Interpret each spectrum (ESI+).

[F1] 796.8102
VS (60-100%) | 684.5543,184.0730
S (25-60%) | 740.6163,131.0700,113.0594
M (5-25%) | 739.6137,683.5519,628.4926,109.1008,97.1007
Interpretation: Fragments with one fitting formula: 131.0700 C6H11O3+, 113.0594 C6H9O2+, 109.1008 C8H13+, 97.1007 C7H13+. RT = 70.0 min

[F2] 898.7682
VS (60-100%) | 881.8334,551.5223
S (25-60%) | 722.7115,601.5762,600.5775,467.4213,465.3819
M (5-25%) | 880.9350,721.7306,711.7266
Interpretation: Ion formula probably C57H102NO6+. The selected precursor is its M+2 isotope peak. RT = 70.0 min

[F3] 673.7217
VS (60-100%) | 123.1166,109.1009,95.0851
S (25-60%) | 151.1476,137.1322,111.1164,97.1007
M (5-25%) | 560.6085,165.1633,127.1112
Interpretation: Fragments with one fitting formula: 165.1633 C12H21+, 151.1476 C11H19+, 137.1322 C10H17+, 123.1166 C9H15+, 111.1164 C8H15+, 109.1009 C8H13+, 97.1007 C7H13+, 95.0851 C7H11+. RT = 70.1 min

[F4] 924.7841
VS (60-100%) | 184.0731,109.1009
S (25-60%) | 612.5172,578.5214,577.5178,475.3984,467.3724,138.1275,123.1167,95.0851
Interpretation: Fragments with one fitting formula: 138.1275 C9H16N+, 123.1167 C9H15+, 109.1009 C8H13+, 95.0851 C7H11+. RT = 70.1 min

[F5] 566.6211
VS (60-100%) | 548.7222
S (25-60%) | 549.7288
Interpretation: Likely inorganic or metal-containing ion. RT = 70.1 min

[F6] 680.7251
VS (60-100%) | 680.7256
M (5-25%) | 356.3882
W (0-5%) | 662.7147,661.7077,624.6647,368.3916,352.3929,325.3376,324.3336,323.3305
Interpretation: No confident match or formula. RT = 70.2 min

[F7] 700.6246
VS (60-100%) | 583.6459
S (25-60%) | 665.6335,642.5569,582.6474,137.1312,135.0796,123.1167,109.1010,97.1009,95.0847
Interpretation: Fragments with one fitting formula: 123.1167 C9H15+, 109.1010 C8H13+, 97.1009 C7H13+, 95.0847 C7H11+. RT = 70.3 min

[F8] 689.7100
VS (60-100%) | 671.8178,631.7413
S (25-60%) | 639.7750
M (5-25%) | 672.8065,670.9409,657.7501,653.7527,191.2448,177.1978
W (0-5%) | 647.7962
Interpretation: Likely inorganic or metal-containing ion. RT = 70.6 min

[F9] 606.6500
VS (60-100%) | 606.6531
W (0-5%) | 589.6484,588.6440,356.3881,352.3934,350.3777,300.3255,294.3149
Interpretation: Likely inorganic or metal-containing ion. This scan alone may not settle the call. RT = 70.7 min

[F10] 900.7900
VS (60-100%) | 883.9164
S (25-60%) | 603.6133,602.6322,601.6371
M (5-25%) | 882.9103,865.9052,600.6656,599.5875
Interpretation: Ion formula probably C57H104NO6+. The selected precursor is its M+2 isotope peak. RT = 70.9 min

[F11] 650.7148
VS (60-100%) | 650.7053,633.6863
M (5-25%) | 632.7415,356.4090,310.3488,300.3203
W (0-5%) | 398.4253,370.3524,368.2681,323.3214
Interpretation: No annotation. RT = 70.9 min

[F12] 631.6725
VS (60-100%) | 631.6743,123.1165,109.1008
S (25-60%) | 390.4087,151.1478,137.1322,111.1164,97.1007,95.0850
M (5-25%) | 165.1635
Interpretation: Fragments with one fitting formula: 165.1635 C12H21+, 151.1478 C11H19+, 137.1322 C10H17+, 123.1165 C9H15+, 111.1164 C8H15+, 109.1008 C8H13+, 97.1007 C7H13+, 95.0850 C7H11+. RT = 71.1 min

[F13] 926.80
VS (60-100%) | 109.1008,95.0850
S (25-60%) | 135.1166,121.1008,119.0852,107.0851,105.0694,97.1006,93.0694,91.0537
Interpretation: Ion formula probably C59H106NO6+. RT = 71.2 min

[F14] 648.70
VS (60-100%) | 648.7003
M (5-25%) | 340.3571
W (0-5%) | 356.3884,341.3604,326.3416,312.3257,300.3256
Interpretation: Unknown. RT = 71.3 min

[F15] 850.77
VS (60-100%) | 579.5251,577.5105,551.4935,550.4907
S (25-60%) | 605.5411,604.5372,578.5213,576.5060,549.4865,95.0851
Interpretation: Ion formula probably C53H102NO6+. The selected precursor is its M+2 isotope peak. RT = 71.4 min

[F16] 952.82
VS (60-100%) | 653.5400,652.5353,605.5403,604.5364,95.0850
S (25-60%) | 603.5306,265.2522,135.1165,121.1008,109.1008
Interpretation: The ion is C61H108NO6+. The selected precursor is its M+2 isotope peak. RT = 71.4 min

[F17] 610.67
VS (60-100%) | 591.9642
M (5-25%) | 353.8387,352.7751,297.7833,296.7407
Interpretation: Likely inorganic or metal-containing ion. RT = 71.5 min

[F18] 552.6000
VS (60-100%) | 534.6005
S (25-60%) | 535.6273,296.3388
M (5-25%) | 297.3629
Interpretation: Likely inorganic or metal-containing ion. RT = 71.8 min

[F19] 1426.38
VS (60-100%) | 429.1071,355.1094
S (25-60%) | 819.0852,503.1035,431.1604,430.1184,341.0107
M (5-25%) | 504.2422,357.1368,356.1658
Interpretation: Likely siloxane background ion. This scan alone may not settle the call. RT = 71.8 min

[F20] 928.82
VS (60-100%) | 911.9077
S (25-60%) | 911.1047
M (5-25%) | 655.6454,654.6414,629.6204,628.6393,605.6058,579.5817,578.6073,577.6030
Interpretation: Ion formula probably C59H108NO6+. The selected precursor is its M+2 isotope peak. RT = 71.8 min

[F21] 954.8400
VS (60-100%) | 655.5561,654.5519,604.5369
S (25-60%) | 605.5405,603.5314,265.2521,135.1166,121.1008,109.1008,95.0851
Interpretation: Ion formula probably C61H110NO6+. The selected precursor is its M+2 isotope peak. RT = 71.9 min

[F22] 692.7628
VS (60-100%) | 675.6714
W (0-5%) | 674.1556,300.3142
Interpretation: Likely inorganic or metal-containing ion. This scan alone may not settle the call. RT = 71.9 min

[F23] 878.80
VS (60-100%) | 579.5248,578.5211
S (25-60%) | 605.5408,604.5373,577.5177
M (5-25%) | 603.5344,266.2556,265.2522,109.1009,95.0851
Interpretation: Fragments with one fitting formula: 109.1009 C8H13+, 95.0851 C7H11+. RT = 72.0 min

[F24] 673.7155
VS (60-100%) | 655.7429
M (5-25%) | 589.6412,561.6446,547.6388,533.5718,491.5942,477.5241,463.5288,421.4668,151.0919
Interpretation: Likely inorganic or metal-containing ion. RT = 72.2 min

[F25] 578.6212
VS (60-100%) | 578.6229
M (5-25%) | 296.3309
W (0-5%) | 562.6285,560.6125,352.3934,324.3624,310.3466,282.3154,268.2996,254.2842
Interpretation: Not annotated. RT = 72.5 min

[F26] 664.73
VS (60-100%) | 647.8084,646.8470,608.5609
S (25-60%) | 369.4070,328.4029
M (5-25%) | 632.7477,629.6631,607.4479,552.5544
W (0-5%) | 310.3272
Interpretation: Likely inorganic or metal-containing ion. RT = 72.7 min

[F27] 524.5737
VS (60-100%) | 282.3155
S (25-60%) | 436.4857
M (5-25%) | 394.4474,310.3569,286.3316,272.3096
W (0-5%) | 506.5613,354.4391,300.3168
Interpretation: Not annotated. RT = 72.7 min

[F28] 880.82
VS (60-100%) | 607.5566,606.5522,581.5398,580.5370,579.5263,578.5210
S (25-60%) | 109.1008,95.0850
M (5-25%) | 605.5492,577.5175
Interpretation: Fragments with one fitting formula: 109.1008 C8H13+, 95.0850 C7H11+. RT = 72.8 min

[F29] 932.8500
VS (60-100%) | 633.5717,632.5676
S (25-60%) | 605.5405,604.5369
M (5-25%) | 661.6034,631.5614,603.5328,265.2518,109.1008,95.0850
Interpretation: Ion formula probably C59H112NO6+. The selected precursor is its M+2 isotope peak. RT = 72.8 min

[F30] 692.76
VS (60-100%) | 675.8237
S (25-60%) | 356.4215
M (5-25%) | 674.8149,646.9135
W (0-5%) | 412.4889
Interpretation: Likely inorganic or metal-containing ion. RT = 73.0 min

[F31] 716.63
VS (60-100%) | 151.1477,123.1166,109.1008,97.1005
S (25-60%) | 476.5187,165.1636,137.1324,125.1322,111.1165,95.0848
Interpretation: Fragments with one fitting formula: 165.1636 C12H21+, 151.1477 C11H19+, 137.1324 C10H17+, 125.1322 C9H17+, 123.1166 C9H15+, 111.1165 C8H15+, 109.1008 C8H13+, 97.1005 C7H13+, 95.0848 C7H11+. RT = 73.0 min

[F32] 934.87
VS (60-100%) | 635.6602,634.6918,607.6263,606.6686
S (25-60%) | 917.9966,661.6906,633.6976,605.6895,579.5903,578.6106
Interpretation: Ion formula probably C59H114NO6+. The selected precursor is its M+2 isotope peak. RT = 73.3 min

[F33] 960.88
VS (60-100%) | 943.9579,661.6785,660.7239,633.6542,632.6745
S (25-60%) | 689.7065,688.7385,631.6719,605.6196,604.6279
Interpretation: Ion formula probably C61H116NO6+. The selected precursor is its M+2 isotope peak. RT = 73.4 min

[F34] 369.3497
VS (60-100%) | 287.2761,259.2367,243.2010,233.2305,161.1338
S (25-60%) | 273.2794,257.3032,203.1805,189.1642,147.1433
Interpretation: Unknown. RT = 73.5 min

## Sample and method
Organism: Homo sapiens
MS platform: LTQ Orbitrap Velos
Preparation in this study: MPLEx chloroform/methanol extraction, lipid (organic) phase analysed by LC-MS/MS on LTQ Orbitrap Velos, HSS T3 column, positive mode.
This injection: method: lipidomics, positive mode, HSS T3 column, LTQ Orbitrap Velos; time: 24 h; extract: MPLEx chloroform phase (lipids); treatment: mock infection; material: primary human microvascular endothelial cells
Project: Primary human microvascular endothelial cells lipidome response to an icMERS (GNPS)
Keywords: omics, lipidomics, MERS-CoV
MassIVE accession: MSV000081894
